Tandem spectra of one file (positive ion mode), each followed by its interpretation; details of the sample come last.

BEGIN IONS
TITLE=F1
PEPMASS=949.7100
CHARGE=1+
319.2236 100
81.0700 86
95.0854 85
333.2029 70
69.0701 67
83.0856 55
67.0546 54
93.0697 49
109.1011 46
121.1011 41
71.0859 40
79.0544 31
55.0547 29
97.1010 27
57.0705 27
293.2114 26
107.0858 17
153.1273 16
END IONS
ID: Ion C57H98NaO9+, likely [M+Na]+ of C57H98O9; structure open. (p = 0.75). tR 696 s.

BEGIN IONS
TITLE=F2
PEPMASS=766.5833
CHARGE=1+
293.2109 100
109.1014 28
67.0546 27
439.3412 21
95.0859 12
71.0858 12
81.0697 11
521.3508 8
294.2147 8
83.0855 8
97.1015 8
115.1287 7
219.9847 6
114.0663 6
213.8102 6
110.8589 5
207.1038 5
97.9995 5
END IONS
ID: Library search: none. No confident formula. Fragments with one fitting formula: 114.0663 C4H8N3O+, 109.1014 C8H13+, 97.1015 C7H13+, 95.0859 C7H11+, 83.0855 C6H11+, 81.0697 C6H9+, 71.0858 C5H11+, 67.0546 C5H7+. tR 580 s.

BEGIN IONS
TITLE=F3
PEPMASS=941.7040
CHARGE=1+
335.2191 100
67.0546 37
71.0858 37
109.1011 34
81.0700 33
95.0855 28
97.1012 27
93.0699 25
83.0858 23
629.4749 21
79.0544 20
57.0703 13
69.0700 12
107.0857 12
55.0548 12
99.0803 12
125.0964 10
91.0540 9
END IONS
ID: Best ion formula, uncertain: C55H98NaO10+. tR 617 s.

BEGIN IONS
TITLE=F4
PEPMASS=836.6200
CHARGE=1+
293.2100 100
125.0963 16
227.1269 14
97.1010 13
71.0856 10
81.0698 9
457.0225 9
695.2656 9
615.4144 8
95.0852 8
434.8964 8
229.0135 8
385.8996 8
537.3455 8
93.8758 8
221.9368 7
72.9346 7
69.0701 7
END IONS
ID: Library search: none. No confident formula. Fragments with one fitting formula: 125.0963 C8H13O+, 97.1010 C7H13+, 95.0852 C7H11+, 81.0698 C6H9+, 71.0856 C5H11+, 69.0701 C5H9+. tR 582 s.

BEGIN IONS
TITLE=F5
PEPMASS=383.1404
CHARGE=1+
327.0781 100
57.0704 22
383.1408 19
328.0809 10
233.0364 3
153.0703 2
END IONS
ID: [M+H]+ of C22H23O4P; a weak lead is (2-tert-butylphenyl) diphenyl phosphate, CC(C)(C)c1ccccc1OP(=O)(Oc1ccccc1)Oc1ccccc1 or something close to it. (p = 0.51). tR 629 s.
Structure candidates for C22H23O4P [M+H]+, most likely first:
- (2-tert-butylphenyl) diphenyl phosphate, CC(C)(C)c1ccccc1OP(=O)(Oc1ccccc1)Oc1ccccc1 0.31
- (4-tert-butylphenyl) diphenyl phosphate, CC(C)(C)c1ccc(OP(=O)(Oc2ccccc2)Oc2ccccc2)cc1 0.22
- other 0.47

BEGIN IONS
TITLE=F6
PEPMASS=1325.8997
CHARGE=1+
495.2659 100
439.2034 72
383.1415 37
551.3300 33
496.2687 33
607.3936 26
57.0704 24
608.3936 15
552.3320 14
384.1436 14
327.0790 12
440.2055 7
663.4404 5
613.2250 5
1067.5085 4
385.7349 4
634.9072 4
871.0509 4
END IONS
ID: Likely Tris(2,4-di-tert-butylphenyl)phosphate, CC(C)(C)c1ccc(OP(=O)(Oc2ccc(C(C)(C)C)cc2C(C)(C)C)Oc2ccc(C(C)(C)C)cc2C(C)(C)C)c(C(C)(C)C)c1 (C42H63O4P, [2M+H]+). Class: Organic phosphoric acids and derivatives. Another ion of the same compound would help confirm this. (p = 0.77). tR 628 s.

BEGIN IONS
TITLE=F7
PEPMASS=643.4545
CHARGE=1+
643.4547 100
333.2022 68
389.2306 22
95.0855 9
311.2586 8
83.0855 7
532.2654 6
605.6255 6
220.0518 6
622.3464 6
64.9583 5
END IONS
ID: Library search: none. No confident formula. Fragments with one fitting formula: 95.0855 C7H11+, 83.0855 C6H11+. tR 554 s.

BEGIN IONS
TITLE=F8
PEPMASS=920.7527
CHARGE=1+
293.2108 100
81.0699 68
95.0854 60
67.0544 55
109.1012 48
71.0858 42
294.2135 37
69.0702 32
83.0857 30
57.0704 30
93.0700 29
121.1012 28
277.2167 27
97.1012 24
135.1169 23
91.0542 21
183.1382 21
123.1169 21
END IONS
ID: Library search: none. No confident formula. Fragments with one fitting formula: 109.1012 C8H13+, 95.0854 C7H11+, 83.0857 C6H11+, 81.0699 C6H9+, 71.0858 C5H11+, 69.0702 C5H9+, 67.0544 C5H7+, 57.0704 C4H9+. tR 686 s.

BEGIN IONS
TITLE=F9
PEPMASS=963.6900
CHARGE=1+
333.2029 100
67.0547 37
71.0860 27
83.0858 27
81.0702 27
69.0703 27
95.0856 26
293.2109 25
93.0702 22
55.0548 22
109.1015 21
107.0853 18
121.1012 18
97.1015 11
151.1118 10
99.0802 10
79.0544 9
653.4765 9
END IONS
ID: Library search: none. No confident formula. Fragments with one fitting formula: 95.0856 C7H11+, 93.0702 C7H9+, 83.0858 C6H11+, 81.0702 C6H9+, 71.0860 C5H11+, 69.0703 C5H9+, 67.0547 C5H7+, 55.0548 C4H7+. tR 638 s.

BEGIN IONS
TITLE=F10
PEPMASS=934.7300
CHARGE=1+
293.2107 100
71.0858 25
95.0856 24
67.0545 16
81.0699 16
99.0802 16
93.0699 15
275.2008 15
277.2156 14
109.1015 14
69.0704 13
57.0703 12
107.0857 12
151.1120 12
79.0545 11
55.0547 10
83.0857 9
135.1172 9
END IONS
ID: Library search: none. No confident formula. Fragments with one fitting formula: 109.1015 C8H13+, 99.0802 C6H11O+, 95.0856 C7H11+, 93.0699 C7H9+, 81.0699 C6H9+, 71.0858 C5H11+, 69.0704 C5H9+, 67.0545 C5H7+. tR 621 s.

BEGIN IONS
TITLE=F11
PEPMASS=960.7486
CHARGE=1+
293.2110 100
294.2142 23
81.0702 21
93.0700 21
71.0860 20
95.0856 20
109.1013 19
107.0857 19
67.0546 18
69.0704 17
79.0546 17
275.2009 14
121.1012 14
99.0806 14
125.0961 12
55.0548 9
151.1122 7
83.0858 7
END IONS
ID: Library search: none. No confident formula. Fragments with one fitting formula: 109.1013 C8H13+, 107.0857 C8H11+, 95.0856 C7H11+, 93.0700 C7H9+, 81.0702 C6H9+, 71.0860 C5H11+, 69.0704 C5H9+, 67.0546 C5H7+. tR 635 s.

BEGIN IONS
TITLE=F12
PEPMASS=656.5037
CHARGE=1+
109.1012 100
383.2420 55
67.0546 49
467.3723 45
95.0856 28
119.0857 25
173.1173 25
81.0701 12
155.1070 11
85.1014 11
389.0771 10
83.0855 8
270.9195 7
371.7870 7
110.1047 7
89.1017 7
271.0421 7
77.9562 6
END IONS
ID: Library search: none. No confident formula. Fragments with one fitting formula: 173.1173 C9H17O3+, 155.1070 C9H15O2+, 119.0857 C9H11+, 109.1012 C8H13+, 95.0856 C7H11+, 85.1014 C6H13+, 81.0701 C6H9+, 67.0546 C5H7+. tR 570 s.

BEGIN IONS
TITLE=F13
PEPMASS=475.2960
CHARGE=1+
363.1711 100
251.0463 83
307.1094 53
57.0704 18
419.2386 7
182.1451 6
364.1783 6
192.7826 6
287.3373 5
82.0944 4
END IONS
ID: Tentatively bis(2,4-ditert-butylphenyl) hydrogen phosphate, CC(C)(C)c1ccc(OP(=O)(O)Oc2ccc(C(C)(C)C)cc2C(C)(C)C)c(C(C)(C)C)c1 (C28H43O4P, [M+H]+). Class: Organic phosphoric acids and derivatives. (p = 0.58). tR 571 s.
Structure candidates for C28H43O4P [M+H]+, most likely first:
- bis(2,4-ditert-butylphenyl) hydrogen phosphate, CC(C)(C)c1ccc(OP(=O)(O)Oc2ccc(C(C)(C)C)cc2C(C)(C)C)c(C(C)(C)C)c1 0.58
- other 0.42

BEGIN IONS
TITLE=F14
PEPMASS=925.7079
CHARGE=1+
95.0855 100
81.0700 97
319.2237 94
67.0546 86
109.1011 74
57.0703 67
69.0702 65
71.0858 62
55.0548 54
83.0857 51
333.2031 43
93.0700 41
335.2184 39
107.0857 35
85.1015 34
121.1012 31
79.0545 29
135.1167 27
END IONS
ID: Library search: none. No confident formula. Fragments with one fitting formula: 109.1011 C8H13+, 95.0855 C7H11+, 81.0700 C6H9+, 71.0858 C5H11+, 69.0702 C5H9+, 67.0546 C5H7+, 57.0703 C4H9+, 55.0548 C4H7+. tR 697 s.

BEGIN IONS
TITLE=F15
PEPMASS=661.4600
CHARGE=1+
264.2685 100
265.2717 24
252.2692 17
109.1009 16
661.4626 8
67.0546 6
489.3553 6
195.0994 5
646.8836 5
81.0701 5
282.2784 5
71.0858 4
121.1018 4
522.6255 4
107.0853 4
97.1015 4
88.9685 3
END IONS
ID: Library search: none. No confident formula. Fragments with one fitting formula: 109.1009 C8H13+, 67.0546 C5H7+. tR 569 s.

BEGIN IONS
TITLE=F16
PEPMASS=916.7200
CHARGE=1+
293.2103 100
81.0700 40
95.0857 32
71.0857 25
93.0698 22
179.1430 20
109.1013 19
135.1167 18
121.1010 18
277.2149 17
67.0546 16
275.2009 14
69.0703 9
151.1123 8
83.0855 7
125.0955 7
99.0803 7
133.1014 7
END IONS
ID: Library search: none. No confident formula. Fragments with one fitting formula: 135.1167 C10H15+, 121.1010 C9H13+, 109.1013 C8H13+, 95.0857 C7H11+, 93.0698 C7H9+, 81.0700 C6H9+, 71.0857 C5H11+, 67.0546 C5H7+. tR 662 s.

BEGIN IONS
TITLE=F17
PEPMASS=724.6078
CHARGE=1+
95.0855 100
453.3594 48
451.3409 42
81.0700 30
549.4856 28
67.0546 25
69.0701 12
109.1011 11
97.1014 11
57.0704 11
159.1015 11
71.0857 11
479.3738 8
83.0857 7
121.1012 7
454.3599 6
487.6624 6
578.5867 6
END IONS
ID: Best ion formula, uncertain: C43H82NO7+. (p = 0.68). tR 678 s.

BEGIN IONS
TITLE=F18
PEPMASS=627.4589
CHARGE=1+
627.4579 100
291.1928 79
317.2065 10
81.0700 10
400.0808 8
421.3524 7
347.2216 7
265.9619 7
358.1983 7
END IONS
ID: Best ion formula, uncertain: C37H64NaO6+. Another ion of the same compound would help confirm this. (p = 0.73). tR 569 s.

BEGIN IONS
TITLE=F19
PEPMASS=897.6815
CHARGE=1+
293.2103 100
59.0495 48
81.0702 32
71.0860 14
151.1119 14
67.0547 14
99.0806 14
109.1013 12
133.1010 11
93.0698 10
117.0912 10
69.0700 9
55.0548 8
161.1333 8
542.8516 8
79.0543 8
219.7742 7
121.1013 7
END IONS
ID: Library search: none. No confident formula. Fragments with one fitting formula: 151.1119 C10H15O+, 133.1010 C10H13+, 109.1013 C8H13+, 99.0806 C6H11O+, 81.0702 C6H9+, 71.0860 C5H11+, 67.0547 C5H7+, 59.0495 C3H7O+. tR 601 s.

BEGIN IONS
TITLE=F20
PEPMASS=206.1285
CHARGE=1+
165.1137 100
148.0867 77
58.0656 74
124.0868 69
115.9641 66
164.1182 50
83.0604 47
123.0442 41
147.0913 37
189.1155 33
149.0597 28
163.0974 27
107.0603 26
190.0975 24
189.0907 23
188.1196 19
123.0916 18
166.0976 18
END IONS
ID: Best ion formula, uncertain: C11H16N3O+. (p = 0.77). tR 708 s.

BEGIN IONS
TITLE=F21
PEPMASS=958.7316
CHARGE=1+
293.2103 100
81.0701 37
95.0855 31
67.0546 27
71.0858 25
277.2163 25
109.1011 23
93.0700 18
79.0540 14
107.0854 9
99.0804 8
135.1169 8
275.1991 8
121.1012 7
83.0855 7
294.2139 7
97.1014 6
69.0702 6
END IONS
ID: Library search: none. No confident formula. Fragments with one fitting formula: 109.1011 C8H13+, 107.0854 C8H11+, 95.0855 C7H11+, 93.0700 C7H9+, 81.0701 C6H9+, 79.0540 C6H7+, 71.0858 C5H11+, 67.0546 C5H7+. tR 604 s.

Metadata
Source: Mus musculus
MS platform: Q Exactive
Preparation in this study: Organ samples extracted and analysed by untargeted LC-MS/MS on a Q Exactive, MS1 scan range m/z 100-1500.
Run details: material: thymus; sex: female
Title: ABX 3D Mouse Plates 22-28
